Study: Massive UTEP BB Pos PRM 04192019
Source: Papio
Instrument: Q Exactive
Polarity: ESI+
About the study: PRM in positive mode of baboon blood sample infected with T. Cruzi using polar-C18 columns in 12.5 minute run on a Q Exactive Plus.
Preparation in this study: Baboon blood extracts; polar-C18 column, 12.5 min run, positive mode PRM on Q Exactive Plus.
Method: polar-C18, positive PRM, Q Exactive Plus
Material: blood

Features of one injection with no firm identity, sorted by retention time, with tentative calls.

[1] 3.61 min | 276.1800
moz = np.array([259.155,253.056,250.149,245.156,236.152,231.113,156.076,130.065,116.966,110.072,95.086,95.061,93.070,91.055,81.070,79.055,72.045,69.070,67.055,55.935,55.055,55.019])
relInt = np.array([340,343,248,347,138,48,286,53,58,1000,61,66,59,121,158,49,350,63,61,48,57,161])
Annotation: Ion formula probably C13H26NO5+. The call may need more than this one scan. Estimated probability 0.65.
Assigned peaks: 55.019: C3H3O+; 55.055: C4H7+; 67.055: C5H7+; 69.070: C5H9+; 72.045: C3H6NO+; 79.055: C6H7+; 81.070: C6H9+; 91.055: C7H7+; 93.070: C7H9+; 95.086: C7H11+; 130.065: C9H8N+; 236.152: C10H22NO5+ (loss of C3H4); 259.155: C13H23O5+ (loss of NH3)

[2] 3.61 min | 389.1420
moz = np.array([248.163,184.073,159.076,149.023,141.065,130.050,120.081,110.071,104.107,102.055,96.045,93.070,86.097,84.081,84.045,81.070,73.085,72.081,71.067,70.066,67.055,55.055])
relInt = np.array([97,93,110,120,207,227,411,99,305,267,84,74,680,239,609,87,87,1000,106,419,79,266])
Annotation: By mass alone: 120.081 C8H10N+, 104.107 C5H14NO+, 102.055 C4H8NO2+, 93.070 C7H9+, 86.097 C5H12N+, 84.081 C5H10N+, 84.045 C4H6NO+, 81.070 C6H9+, 72.081 C4H10N+, 70.066 C4H8N+, 67.055 C5H7+, 55.055 C4H7+. No confident formula. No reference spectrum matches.

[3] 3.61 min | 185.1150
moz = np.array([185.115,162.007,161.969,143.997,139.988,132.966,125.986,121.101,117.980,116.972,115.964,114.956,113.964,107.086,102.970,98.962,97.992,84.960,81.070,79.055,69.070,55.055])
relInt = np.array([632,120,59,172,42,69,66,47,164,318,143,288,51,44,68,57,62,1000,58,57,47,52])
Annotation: Reads as inorganic or metal-containing ion. This scan alone may not settle the call. Estimated probability 0.78.

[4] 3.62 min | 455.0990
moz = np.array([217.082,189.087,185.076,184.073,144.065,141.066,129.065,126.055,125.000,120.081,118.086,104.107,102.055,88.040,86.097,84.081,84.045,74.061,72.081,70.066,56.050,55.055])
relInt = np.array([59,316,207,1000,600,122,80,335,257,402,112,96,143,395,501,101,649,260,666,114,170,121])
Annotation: By mass alone: 120.081 C8H10N+, 118.086 C5H12NO2+, 104.107 C5H14NO+, 102.055 C4H8NO2+, 88.040 C3H6NO2+, 86.097 C5H12N+, 84.081 C5H10N+, 84.045 C4H6NO+, 74.061 C3H8NO+, 72.081 C4H10N+, 70.066 C4H8N+, 56.050 C3H6N+, 55.055 C4H7+. No confident formula. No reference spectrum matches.

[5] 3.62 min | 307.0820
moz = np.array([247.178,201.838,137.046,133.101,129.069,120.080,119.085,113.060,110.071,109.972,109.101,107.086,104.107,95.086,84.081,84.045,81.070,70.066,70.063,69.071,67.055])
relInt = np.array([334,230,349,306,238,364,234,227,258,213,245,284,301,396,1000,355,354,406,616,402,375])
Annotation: By mass alone: 107.086 C8H11+, 104.107 C5H14NO+, 95.086 C7H11+, 84.081 C5H10N+, 84.045 C4H6NO+, 81.070 C6H9+, 70.066 C4H8N+, 69.071 C5H9+, 67.055 C5H7+. No confident formula. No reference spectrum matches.

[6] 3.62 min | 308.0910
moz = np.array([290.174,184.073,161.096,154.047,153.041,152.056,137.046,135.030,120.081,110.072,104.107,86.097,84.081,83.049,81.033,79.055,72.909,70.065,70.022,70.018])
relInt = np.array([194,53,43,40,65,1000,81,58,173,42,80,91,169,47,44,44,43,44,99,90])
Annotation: By mass alone: 104.107 C5H14NO+, 86.097 C5H12N+, 84.081 C5H10N+. Formula candidates: C10H18N3O6S+ (79% of fragment height). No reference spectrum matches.

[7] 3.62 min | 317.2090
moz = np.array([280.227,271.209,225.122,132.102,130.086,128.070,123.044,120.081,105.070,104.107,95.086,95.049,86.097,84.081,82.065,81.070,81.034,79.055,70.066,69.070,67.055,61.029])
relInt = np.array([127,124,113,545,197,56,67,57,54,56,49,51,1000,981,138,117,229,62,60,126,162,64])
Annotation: By mass alone: 105.070 C8H9+, 104.107 C5H14NO+, 86.097 C5H12N+, 84.081 C5H10N+, 82.065 C5H8N+, 81.070 C6H9+, 79.055 C6H7+, 70.066 C4H8N+, 69.070 C5H9+, 67.055 C5H7+, 61.029 C2H5O2+. No confident formula. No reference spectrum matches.

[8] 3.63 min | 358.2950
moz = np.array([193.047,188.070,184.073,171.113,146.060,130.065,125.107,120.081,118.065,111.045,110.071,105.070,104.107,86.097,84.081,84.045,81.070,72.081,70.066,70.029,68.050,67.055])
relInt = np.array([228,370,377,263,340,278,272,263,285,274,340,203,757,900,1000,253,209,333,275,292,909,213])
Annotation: Formula candidates: C20H40NO4+ (88% of fragment height). If C20H40NO4+: peaks explained: 130.065 C9H8N+, 120.081 C8H10N+, 118.065 C8H8N+, 111.045 C6H7O2+, 105.070 C8H9+, 104.107 C5H14NO+, 86.097 C5H12N+, 84.081 C5H10N+, 84.045 C4H6NO+, 81.070 C6H9+, 72.081 C4H10N+, 70.066 C4H8N+, 70.029 C3H4NO+, 68.050 C4H6N+, 67.055 C5H7+. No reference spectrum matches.

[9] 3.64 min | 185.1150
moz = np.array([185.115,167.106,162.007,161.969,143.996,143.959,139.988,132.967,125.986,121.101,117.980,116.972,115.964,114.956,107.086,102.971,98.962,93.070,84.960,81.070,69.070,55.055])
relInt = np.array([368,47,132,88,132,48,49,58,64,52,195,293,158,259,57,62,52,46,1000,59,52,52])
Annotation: Reads as inorganic or metal-containing ion. This scan alone may not settle the call. Estimated probability 0.78.

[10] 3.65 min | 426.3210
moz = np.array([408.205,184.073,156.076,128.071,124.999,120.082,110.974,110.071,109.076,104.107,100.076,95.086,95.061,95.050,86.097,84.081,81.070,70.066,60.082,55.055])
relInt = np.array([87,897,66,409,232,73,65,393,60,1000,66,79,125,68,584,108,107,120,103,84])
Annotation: By mass alone: 120.082 C8H10N+, 109.076 C6H9N2+, 104.107 C5H14NO+, 95.086 C7H11+, 95.061 C5H7N2+, 86.097 C5H12N+, 84.081 C5H10N+, 81.070 C6H9+, 70.066 C4H8N+, 60.082 C3H10N+, 55.055 C4H7+. No confident formula. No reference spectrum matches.

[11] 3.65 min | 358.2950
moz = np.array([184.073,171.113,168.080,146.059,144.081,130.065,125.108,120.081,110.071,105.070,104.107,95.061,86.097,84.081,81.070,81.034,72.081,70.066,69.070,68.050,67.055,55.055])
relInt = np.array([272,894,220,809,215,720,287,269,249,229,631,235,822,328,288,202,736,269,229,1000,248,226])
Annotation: Ion formula probably C20H40NO4+. This scan alone may not settle the call. Estimated probability 0.81.
Assigned peaks: 55.055: C4H7+; 67.055: C5H7+; 69.070: C5H9+; 81.034: C5H5O+; 81.070: C6H9+; 105.070: C8H9+

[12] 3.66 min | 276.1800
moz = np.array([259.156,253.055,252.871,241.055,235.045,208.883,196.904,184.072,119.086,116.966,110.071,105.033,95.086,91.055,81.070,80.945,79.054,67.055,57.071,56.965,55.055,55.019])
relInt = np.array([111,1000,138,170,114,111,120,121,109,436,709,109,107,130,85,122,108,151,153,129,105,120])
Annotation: Ion formula probably C13H26NO5+. The call may need more than this one scan.

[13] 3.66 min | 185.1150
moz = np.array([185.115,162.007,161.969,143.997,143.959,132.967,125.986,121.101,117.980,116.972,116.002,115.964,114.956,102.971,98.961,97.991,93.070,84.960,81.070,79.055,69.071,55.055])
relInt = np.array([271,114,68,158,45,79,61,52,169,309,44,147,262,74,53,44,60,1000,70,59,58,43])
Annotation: Reads as inorganic or metal-containing ion. This scan alone may not settle the call. Estimated probability 0.78.

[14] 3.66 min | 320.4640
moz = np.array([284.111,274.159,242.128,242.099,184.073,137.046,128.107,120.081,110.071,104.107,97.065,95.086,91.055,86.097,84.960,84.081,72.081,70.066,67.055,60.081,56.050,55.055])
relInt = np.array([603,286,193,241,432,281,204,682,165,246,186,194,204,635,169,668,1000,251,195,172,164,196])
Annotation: By mass alone: 104.107 C5H14NO+, 95.086 C7H11+, 91.055 C7H7+, 86.097 C5H12N+, 84.081 C5H10N+, 72.081 C4H10N+, 70.066 C4H8N+, 67.055 C5H7+, 60.081 C3H10N+, 56.050 C3H6N+, 55.055 C4H7+. No confident formula. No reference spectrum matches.

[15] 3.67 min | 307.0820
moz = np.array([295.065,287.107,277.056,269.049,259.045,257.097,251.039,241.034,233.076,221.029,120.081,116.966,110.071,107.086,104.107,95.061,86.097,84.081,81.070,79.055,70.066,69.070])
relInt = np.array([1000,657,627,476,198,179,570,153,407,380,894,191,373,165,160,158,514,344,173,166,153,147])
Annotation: Ion formula probably C16H11N4O3+. The call may need more than this one scan.

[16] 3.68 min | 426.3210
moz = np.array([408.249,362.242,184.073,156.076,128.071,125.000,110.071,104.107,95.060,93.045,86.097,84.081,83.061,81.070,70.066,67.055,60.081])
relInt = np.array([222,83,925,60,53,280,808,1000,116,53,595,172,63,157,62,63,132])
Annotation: By mass alone: 104.107 C5H14NO+, 86.097 C5H12N+, 84.081 C5H10N+, 83.061 C4H7N2+, 81.070 C6H9+, 70.066 C4H8N+, 67.055 C5H7+, 60.081 C3H10N+. No confident formula. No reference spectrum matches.

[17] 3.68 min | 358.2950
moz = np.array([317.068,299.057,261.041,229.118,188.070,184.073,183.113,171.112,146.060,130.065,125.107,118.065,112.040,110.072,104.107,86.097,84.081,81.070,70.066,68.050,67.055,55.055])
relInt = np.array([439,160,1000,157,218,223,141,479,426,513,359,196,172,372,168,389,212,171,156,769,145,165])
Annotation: Ion formula probably C20H40NO4+. This scan alone may not settle the call. Estimated probability 0.81.
Assigned peaks: 55.055: C4H7+; 67.055: C5H7+; 81.070: C6H9+

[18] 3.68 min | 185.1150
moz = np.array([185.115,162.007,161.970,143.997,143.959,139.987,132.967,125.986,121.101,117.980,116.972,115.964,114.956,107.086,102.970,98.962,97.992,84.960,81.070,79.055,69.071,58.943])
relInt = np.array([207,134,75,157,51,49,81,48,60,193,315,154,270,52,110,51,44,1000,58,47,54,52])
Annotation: Reads as inorganic or metal-containing ion. Estimated probability 0.80.

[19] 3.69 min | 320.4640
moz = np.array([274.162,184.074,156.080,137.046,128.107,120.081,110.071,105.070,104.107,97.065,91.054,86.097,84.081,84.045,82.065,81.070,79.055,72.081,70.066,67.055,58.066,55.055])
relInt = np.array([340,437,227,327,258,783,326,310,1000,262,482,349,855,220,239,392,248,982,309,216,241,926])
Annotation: By mass alone: 120.081 C8H10N+, 105.070 C8H9+, 104.107 C5H14NO+, 91.054 C7H7+, 86.097 C5H12N+, 84.081 C5H10N+, 84.045 C4H6NO+, 82.065 C5H8N+, 81.070 C6H9+, 79.055 C6H7+, 72.081 C4H10N+, 70.066 C4H8N+, 67.055 C5H7+, 58.066 C3H8N+, 55.055 C4H7+. No confident formula. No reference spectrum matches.

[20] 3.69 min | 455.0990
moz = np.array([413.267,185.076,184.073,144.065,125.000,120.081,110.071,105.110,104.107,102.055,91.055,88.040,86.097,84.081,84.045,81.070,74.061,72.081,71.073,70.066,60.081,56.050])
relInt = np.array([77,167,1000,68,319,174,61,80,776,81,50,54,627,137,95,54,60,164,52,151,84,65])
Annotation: By mass alone: 104.107 C5H14NO+, 102.055 C4H8NO2+, 88.040 C3H6NO2+, 86.097 C5H12N+, 84.081 C5H10N+, 84.045 C4H6NO+, 81.070 C6H9+, 74.061 C3H8NO+, 72.081 C4H10N+, 70.066 C4H8N+, 60.081 C3H10N+, 56.050 C3H6N+. No confident formula. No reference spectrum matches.

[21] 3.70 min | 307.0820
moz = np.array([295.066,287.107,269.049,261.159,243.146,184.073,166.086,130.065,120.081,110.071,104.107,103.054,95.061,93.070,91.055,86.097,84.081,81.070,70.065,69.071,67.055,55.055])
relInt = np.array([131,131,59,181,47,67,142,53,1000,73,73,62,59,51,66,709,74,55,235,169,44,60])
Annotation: Ion formula probably C16H11N4O3+. The call may need more than this one scan.

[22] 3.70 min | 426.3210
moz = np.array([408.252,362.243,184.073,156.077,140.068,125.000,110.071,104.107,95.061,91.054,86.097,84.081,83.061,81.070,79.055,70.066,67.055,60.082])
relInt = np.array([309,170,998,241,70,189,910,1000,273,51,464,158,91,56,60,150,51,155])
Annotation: By mass alone: 104.107 C5H14NO+, 95.061 C5H7N2+, 91.054 C7H7+, 86.097 C5H12N+, 84.081 C5H10N+, 83.061 C4H7N2+, 81.070 C6H9+, 79.055 C6H7+, 70.066 C4H8N+, 67.055 C5H7+, 60.082 C3H10N+. No confident formula. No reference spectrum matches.
